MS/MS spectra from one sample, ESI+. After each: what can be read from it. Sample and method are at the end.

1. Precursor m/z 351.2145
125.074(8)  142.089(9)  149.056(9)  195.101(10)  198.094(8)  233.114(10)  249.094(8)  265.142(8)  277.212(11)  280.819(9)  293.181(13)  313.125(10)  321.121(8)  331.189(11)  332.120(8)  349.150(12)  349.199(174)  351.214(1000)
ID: Tentative composition C18H32NaO5+. This scan alone may not settle the call. Retention time: 3.3 min.

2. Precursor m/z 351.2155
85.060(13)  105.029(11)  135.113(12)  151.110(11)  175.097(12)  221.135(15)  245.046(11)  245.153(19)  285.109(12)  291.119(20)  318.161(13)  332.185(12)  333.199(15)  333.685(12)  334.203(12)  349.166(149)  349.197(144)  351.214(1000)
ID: Tentative composition C20H31O5+. This scan alone may not settle the call. Retention time: 3.2 min.

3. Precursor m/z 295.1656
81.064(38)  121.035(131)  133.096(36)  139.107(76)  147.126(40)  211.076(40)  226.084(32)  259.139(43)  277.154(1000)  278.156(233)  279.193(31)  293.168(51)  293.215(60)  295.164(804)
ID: Losses from the precursor: H2O to 277.154. Tentative formulas, best first: C15H23N2O4+ 0.77. Top candidate: [M+H]+ of C15H22N2O4. Retention time: 3.0 min.

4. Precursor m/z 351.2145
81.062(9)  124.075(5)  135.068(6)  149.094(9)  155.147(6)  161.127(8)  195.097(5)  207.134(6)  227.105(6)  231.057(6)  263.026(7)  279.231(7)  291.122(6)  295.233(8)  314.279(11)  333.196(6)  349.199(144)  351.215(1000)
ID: Tentative composition C18H32NaO5+. This scan alone may not settle the call. Retention time: 3.3 min.

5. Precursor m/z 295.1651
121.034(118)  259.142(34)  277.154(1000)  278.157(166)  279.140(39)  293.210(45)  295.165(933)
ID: Losses from the precursor: H2O to 277.154. Tentative formulas, best first: C15H23N2O4+ 0.77. Top candidate: [M+H]+ of C15H22N2O4. Retention time: 3.0 min.

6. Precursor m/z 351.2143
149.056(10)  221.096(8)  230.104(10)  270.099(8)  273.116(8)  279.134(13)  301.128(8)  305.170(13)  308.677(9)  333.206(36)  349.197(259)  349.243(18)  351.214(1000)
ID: Tentative composition C18H32NaO5+. This scan alone may not settle the call. Retention time: 3.2 min.

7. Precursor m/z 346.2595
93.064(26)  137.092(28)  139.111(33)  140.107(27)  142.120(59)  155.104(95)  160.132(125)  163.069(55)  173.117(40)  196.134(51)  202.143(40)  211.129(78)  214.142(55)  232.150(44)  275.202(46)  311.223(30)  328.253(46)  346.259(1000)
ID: The ion is C18H36NO5+. This scan alone may not settle the call. Retention time: 3.0 min.

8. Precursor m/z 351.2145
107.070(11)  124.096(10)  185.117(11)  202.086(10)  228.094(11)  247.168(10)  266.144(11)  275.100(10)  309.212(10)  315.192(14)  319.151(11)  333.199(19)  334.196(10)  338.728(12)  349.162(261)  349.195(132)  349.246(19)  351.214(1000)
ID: Tentative composition C20H31O5+. This scan alone may not settle the call. Retention time: 3.2 min.

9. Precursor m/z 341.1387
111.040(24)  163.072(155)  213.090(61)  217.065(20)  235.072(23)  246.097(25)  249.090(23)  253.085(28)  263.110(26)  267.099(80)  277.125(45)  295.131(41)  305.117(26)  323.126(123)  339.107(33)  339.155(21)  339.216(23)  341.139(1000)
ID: Tentative composition C20H21O5+. Retention time: 3.2 min.

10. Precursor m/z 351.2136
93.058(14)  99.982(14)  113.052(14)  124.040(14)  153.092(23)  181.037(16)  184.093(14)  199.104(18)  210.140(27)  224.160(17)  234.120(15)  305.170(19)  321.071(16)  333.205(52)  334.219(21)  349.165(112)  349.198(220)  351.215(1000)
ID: Tentative composition C18H32NaO5+. This scan alone may not settle the call. Retention time: 3.2 min.

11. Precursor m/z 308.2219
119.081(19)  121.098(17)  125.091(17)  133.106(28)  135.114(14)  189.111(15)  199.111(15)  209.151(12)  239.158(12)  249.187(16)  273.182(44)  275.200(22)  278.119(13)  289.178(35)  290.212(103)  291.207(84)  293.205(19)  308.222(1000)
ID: Tentative composition C18H30NO3+. Retention time: 3.1 min.

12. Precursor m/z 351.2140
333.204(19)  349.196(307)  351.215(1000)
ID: Tentative composition C18H32NaO5+. This scan alone may not settle the call. Retention time: 3.2 min.

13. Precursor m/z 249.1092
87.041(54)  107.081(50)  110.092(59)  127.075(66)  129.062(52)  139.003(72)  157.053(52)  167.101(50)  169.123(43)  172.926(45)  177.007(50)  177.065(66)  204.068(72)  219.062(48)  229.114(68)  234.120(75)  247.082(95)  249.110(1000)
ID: The ion is C12H18NaO4+. This ion alone may not settle the call. Retention time: 3.1 min.

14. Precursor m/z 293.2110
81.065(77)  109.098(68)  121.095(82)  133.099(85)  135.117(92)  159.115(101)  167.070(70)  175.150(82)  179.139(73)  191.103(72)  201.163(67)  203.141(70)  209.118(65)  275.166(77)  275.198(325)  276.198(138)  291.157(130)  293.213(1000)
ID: Tentative composition C18H29O3+. Retention time: 3.2 min.

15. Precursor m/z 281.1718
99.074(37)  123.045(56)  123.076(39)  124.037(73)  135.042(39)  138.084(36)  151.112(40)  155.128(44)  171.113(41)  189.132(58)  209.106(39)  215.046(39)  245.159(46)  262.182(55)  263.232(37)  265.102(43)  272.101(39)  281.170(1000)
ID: Tentative composition C16H25O4+. This scan alone may not settle the call. Retention time: 3.2 min.

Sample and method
Species: Homo sapiens
Mass spectrometer: maXis
Sample: clinical group: healthy; material: skin
Study: DrugMetabolism
MassIVE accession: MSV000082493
